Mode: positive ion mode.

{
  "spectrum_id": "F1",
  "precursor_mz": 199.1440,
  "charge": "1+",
  "peak_list": [[70.0655, 20, "C4H8N+"], [109.0761, 16, "C6H9N2+ (C4H10O2 lost)"], [121.0761, 21, "C7H9N2+ (C3H10O2 lost)"], [135.0916, 18, "C8H11N2+ (C2H8O2 lost)"], [137.1072, 13, "C8H13N2+ (C2H6O2 lost)"], [153.1023, 21, "C8H13N2O+ (C2H6O lost)"], [163.0865, 44], [181.0972, 34], [181.1333, 38, "C10H17N2O+ (H2O lost)"], [199.1440, 100, "C10H19N2O2+ (precursor)"]]
}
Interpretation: The ion is C10H19N2O2+. RT 26 s.

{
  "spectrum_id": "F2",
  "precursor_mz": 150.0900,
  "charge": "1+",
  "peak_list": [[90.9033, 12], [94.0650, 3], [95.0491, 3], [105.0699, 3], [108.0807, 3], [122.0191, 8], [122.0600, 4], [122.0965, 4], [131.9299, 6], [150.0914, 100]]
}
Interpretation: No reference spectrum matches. No confident formula. Mass differences fit C2H4 to 122.0600, C2H2O to 108.0807. By mass alone: 122.0965 C8H12N+, 122.0600 C7H8NO+, 108.0807 C7H10N+, 105.0699 C8H9+, 95.0491 C6H7O+, 94.0650 C6H8N+. RT 27 s.

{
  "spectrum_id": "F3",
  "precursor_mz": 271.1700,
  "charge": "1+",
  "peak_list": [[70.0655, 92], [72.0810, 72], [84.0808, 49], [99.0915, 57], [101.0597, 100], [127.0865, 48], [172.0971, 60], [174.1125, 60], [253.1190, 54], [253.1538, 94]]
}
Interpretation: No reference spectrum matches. No confident formula. By mass alone: 101.0597 C5H9O2+, 99.0915 C5H11N2+, 84.0808 C5H10N+, 72.0810 C4H10N+, 70.0655 C4H8N+. Commonly read as 84.0808 (lysine or pipecolate immonium), 70.0655 (proline immonium), though other structures fit. RT 27 s.

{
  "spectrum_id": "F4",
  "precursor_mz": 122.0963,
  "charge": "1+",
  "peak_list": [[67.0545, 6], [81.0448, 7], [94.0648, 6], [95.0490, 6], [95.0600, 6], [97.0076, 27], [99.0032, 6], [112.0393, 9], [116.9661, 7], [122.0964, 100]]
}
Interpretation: The ion is C8H12N+. RT 27 s.

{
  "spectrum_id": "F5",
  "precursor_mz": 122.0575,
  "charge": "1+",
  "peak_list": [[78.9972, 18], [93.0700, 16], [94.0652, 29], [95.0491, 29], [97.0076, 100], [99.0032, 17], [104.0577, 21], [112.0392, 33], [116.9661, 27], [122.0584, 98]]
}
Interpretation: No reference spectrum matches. No confident formula. RT 28 s.

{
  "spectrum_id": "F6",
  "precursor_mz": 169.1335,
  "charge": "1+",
  "peak_list": [[70.0654, 34, "C4H8N+ (C5H9NO lost)"], [72.9373, 5], [98.0601, 5, "C5H8NO+ (C4H9N lost)"], [109.0760, 8, "C6H9N2+ (C3H8O lost)"], [137.0598, 26], [146.9738, 7], [151.0865, 12], [151.1230, 30, "C9H15N2+ (H2O lost)"], [164.9844, 17], [169.1335, 100, "C9H17N2O+ (precursor)"]]
}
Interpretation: C9H17N2O+; most likely C9H16N2O as [M+H]+. No structure assigned. RT 29 s.

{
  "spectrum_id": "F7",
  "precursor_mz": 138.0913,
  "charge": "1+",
  "peak_list": [[56.9652, 4], [72.9374, 3], [96.0443, 4, "C5H6NO+ (C3H6 lost)"], [110.0600, 6, "C6H8NO+ (C2H4 lost)"], [111.0440, 6], [113.9634, 3], [114.9709, 3], [120.0808, 4, "C8H10N+ (H2O lost)"], [121.0282, 3], [138.0913, 100, "C8H12NO+ (precursor)"]]
}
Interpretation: The ion is C8H12NO+. RT 29 s.

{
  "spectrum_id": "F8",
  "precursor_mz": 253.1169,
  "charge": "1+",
  "peak_list": [[72.0811, 33, "C4H10N+"], [84.0808, 18, "C5H10N+"], [101.0596, 23, "C5H9O2+"], [153.1021, 16, "C8H13N2O+"], [165.1005, 23], [172.9523, 14], [173.0122, 13], [235.1072, 17, "C12H15N2O3+ (H2O lost)"], [235.1442, 23], [253.1172, 100, "C12H17N2O4+ (precursor)"]]
}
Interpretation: Tentative composition C12H17N2O4+. This scan alone may not settle the call. RT 29 s.
Structure candidates for C12H16N2O4 [M+H]+, most likely first: H-Phe-Ser-OH, NC(Cc1ccccc1)C(=O)NC(CO)C(=O)O 0.37; not listed 0.63

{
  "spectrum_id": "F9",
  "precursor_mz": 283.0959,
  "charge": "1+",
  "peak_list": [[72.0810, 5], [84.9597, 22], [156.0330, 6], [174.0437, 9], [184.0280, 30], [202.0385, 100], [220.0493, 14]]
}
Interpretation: Probably not a sample metabolite as such: calcium adduct ion, CaC11H19N2O4+. RT 29 s.

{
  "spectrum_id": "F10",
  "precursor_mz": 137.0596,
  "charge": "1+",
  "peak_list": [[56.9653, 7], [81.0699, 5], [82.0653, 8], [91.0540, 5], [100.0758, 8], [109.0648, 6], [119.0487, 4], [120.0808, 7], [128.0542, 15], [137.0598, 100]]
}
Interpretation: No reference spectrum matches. No confident formula. Mass differences fit H2O to 119.0487, CO to 109.0648, CH2O2 to 91.0540. By mass alone: 119.0487 C8H7O+, 109.0648 C7H9O+, 91.0540 C7H7+, 81.0699 C6H9+. Commonly read as 91.0540 (benzyl or tropylium), though other structures fit. RT 29 s.

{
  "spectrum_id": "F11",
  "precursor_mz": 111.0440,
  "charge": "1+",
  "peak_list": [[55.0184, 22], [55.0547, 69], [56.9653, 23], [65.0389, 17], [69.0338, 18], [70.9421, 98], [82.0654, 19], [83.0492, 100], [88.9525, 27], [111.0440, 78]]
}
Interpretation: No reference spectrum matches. No confident formula. Mass differences fit CO to 83.0492, C2H2O to 69.0338, CH2O2 to 65.0389. By mass alone: 83.0492 C5H7O+, 69.0338 C4H5O+, 65.0389 C5H5+, 55.0547 C4H7+, 55.0184 C3H3O+. RT 30 s.

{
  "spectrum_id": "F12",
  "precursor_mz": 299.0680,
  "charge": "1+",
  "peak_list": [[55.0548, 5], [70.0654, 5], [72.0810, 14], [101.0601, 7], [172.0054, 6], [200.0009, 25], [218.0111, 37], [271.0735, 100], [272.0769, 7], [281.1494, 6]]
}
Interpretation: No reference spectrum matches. No confident formula. Mass differences fit CO to 271.0735. By mass alone: 101.0601 C5H9O2+, 72.0810 C4H10N+, 70.0654 C4H8N+, 55.0548 C4H7+. RT 30 s.

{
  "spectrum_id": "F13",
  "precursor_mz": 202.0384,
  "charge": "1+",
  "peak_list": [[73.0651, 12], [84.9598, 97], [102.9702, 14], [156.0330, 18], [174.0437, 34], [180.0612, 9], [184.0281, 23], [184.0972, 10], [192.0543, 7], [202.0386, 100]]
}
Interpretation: Probably not a sample metabolite as such: calcium adduct ion, CaC6H12NO4+. RT 30 s.

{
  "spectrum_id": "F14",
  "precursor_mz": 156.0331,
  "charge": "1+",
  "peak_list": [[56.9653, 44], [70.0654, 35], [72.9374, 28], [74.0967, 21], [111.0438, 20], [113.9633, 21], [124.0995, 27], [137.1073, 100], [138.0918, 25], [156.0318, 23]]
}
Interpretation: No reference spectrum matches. No confident formula. RT 30 s.

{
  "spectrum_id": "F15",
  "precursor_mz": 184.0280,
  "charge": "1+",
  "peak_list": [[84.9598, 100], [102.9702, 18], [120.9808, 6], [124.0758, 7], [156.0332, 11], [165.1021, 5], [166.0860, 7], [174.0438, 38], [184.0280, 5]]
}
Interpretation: Reads as inorganic or metal-containing ion. RT 31 s.

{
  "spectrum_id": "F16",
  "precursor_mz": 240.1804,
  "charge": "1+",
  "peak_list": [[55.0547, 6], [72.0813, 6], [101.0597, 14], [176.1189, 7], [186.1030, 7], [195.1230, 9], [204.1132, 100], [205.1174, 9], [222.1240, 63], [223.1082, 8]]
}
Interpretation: The ion is C10H26NO5+. This scan alone may not settle the call. RT 31 s.

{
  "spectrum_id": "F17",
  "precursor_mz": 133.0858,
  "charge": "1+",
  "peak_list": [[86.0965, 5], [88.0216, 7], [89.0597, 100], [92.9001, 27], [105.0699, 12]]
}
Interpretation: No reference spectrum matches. Formula candidates: C6H13O3+ 0.41. By mass alone: 89.0597 C4H9O2+. Commonly read as 89.0597 (polyethylene glycol unit), though other structures fit. RT 32 s.

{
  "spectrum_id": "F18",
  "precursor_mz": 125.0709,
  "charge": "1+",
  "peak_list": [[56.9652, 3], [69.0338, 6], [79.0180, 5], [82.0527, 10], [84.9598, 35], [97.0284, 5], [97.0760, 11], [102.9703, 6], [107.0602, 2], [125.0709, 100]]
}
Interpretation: The ion is C6H9N2O+. This scan alone may not settle the call. RT 32 s.

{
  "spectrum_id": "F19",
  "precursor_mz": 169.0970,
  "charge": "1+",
  "peak_list": [[70.0654, 27, "C4H8N+ (C4H5NO2 lost)"], [109.0761, 19, "C6H9N2+ (C2H4O2 lost)"], [123.0437, 10, "C7H7O2+ (CH6N2 lost)"], [124.0756, 10, "C7H10NO+ (CH3NO lost)"], [128.9503, 14], [146.9610, 15], [151.0866, 49, "C8H11N2O+ (H2O lost)"], [151.1229, 58], [164.9847, 17], [169.0970, 100, "C8H13N2O2+ (precursor)"]]
}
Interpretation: C8H13N2O2+; most likely C8H12N2O2 as [M+H]+. No structure assigned. RT 33 s.
Structure candidates for C8H12N2O2 [M+H]+, most likely first: Cyclo(-Ala-Pro), CC1N=C(O)C2CCCN2C1=O 0.35; N-prop-2-enoylpyrrolidine-2-carboxamide, C=CC(=O)NC(=O)C1CCCN1 0.03; not listed 0.62

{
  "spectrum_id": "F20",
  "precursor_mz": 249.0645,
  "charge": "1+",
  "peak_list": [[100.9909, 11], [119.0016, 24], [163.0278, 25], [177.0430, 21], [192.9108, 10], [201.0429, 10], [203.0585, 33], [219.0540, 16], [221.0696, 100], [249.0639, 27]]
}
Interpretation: Probably not a sample metabolite as such: calcium adduct ion, CaC8H17O6+. RT 33 s.

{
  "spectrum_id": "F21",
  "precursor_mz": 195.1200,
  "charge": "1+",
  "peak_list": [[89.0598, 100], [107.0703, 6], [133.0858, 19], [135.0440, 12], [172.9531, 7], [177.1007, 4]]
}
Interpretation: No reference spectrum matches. No confident formula. RT 34 s.

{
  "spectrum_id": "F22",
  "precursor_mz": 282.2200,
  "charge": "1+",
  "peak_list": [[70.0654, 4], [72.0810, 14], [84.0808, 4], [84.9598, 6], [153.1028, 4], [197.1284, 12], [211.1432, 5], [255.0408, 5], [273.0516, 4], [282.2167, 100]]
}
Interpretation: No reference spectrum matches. No confident formula. By mass alone: 153.1028 C8H13N2O+, 84.0808 C5H10N+, 72.0810 C4H10N+, 70.0654 C4H8N+. Commonly read as 84.0808 (lysine or pipecolate immonium), 70.0654 (proline immonium), though other structures fit. RT 34 s.

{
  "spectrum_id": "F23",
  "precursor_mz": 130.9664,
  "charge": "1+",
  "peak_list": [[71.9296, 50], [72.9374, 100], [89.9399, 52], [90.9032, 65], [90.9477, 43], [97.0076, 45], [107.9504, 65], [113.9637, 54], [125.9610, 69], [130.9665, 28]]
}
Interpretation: Probably not a sample metabolite as such: iron adduct ion, FeC2H5NO2+. RT 35 s.

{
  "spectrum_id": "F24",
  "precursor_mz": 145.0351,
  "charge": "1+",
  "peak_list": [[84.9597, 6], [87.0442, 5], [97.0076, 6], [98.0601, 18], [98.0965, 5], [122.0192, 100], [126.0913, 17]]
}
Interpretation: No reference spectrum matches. No confident formula. RT 35 s.

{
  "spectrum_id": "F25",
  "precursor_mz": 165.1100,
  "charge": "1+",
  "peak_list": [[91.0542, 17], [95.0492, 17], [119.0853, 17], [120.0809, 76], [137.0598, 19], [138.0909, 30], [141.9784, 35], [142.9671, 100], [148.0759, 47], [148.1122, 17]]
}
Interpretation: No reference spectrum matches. No confident formula. RT 36 s.

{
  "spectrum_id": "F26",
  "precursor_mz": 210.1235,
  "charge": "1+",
  "peak_list": [[94.0653, 4, "C6H8N+"], [101.0595, 5, "C5H9O2+"], [109.0763, 3, "C6H9N2+"], [110.0599, 5, "C6H8NO+"], [110.0713, 5, "C5H8N3+"], [146.0605, 3, "C9H8NO+ (CH8N2O lost)"], [174.0546, 6], [192.0661, 3], [193.0976, 5, "C10H13N2O2+ (NH3 lost)"], [210.1247, 100, "C10H16N3O2+ (precursor)"]]
}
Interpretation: Tentative composition C10H16N3O2+. This scan alone may not settle the call. RT 36 s.

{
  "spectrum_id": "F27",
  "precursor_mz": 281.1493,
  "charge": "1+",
  "peak_list": [[55.0549, 13, "C4H7+"], [72.0811, 38, "C4H10N+"], [86.0967, 14, "C5H12N+"], [101.0603, 9, "C5H9O2+"], [136.0759, 36, "C8H10NO+"], [162.0548, 8, "C9H8NO2+"], [180.0644, 15], [194.0813, 8, "C10H12NO3+ (C4H9NO lost)"], [251.1383, 24, "C13H19N2O3+ (CH2O lost)"], [281.1502, 100, "C14H21N2O4+ (precursor)"]]
}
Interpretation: Tentatively Val-Tyr, CC(C)C(N)C(=O)NC(Cc1ccc(O)cc1)C(=O)O or a related isomer (C14H20N2O4, [M+H]+). Class: Carboxylic acids and derivatives. RT 37 s.
Structure candidates for C14H20N2O4 [M+H]+, most likely first: Val-Tyr, CC(C)C(N)C(=O)NC(Cc1ccc(O)cc1)C(=O)O 0.16; 2-(5-aminopentanoylamino)-3-(4-hydroxyphenyl)propanoic acid, NCCCCC(=O)NC(Cc1ccc(O)cc1)C(=O)O 0.06; Tyrosyl-Valine, CC(C)C(NC(=O)C(N)Cc1ccc(O)cc1)C(=O)O 0.05; CC(C)C(N)C(=O)OC(=O)C(N)Cc1ccc(O)cc1 0.04; not listed 0.69

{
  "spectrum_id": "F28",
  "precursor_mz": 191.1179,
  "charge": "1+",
  "peak_list": [[132.0681, 7, "C8H8N2+•"], [133.0646, 6, "C9H9O+ (C2H6N2 lost)"], [133.0760, 13, "C8H9N2+ (C3H6O lost)"], [145.1013, 7], [146.0602, 25, "C9H8NO+ (C2H7N lost)"], [146.0969, 7, "C10H12N+ (CH3NO lost)"], [149.0954, 6, "C10H13O+ (CH2N2 lost)"], [173.0712, 33], [174.0548, 10], [191.1183, 100, "C11H15N2O+ (precursor)"]]
}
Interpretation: C11H15N2O+; most likely C11H14N2O as [M+H]+. No structure assigned. Class: Indoles and derivatives. RT 38 s.
Structure candidates for C11H14N2O [M+H]+, most likely first: 3-(2-aminopropyl)-1H-indol-5-ol, CC(N)Cc1c[nH]c2ccc(O)cc12 0.28; 3-(ethylaminomethyl)-1H-indol-5-ol, CCNCc1c[nH]c2ccc(O)cc12 0.03; not listed 0.69

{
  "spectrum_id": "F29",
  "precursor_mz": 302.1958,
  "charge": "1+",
  "peak_list": [[62.0606, 5, "C2H8NO+"], [81.0700, 6, "C6H9+"], [102.0914, 100, "C5H12NO+"], [123.1169, 24, "C9H15+"], [302.1968, 50, "C15H28NO5+ (precursor)"]]
}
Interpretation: [M+H]+ of C15H27NO5; best candidate, uncertain: CC1(C)CC(OC(=O)CCC(=O)O)CC(C)(C)N1CCO. RT 38 s.
Structure candidates for C15H27NO5 [M+H]+, most likely first: CC1(C)CC(OC(=O)CCC(=O)O)CC(C)(C)N1CCO 0.65; CC1(C)CC(O)CC(C)(C)N1CCOC(=O)CCC(=O)O 0.05; CCON1C(C)(C)CC(OC(=O)CCC(=O)O)CC1(C)C 0.04; CC(O)N1C(C)(C)CC(OC(=O)CCC(=O)O)CC1(C)C 0.03; not listed 0.23

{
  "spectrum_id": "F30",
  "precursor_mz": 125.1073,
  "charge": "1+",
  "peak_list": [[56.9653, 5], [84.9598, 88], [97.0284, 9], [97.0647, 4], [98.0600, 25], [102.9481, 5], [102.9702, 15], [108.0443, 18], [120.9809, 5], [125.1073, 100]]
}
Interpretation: The ion is C7H13N2+. This scan alone may not settle the call. Much of the strong signal is not assigned to this ion. RT 39 s.

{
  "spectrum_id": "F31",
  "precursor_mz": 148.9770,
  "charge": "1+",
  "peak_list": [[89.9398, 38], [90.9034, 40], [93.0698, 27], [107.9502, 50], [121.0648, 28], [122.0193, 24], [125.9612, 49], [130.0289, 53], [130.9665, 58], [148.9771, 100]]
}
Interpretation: Probably not a sample metabolite as such: iron adduct ion, FeC2H7NO3+. RT 39 s.

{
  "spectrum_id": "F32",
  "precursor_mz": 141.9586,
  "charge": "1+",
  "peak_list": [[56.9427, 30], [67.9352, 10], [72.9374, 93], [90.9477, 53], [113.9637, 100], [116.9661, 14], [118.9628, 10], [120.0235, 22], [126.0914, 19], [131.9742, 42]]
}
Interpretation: Reads as inorganic or metal-containing ion. RT 40 s.

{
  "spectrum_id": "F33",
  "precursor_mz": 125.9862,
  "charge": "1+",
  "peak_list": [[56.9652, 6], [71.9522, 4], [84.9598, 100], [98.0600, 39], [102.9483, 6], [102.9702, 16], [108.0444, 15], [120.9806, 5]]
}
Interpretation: Probably not a sample metabolite as such: calcium adduct ion, CaC3H4NO2+. RT 41 s.

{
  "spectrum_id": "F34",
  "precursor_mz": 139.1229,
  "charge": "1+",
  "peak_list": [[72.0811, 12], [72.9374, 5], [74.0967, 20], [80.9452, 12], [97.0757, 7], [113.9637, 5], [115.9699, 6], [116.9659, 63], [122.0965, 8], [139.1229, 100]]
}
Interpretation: The ion is C8H15N2+. This scan alone may not settle the call. RT 41 s.

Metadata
Sample origin: Homo sapiens
Instrument: Q Exactive
Study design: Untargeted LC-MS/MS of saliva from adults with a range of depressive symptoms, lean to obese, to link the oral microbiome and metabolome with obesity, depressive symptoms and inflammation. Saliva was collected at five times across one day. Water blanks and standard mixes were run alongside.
This injection: time: 10:00 h; extract: 80% methanol; material: saliva
Data set: SEED - Saliva Dataset
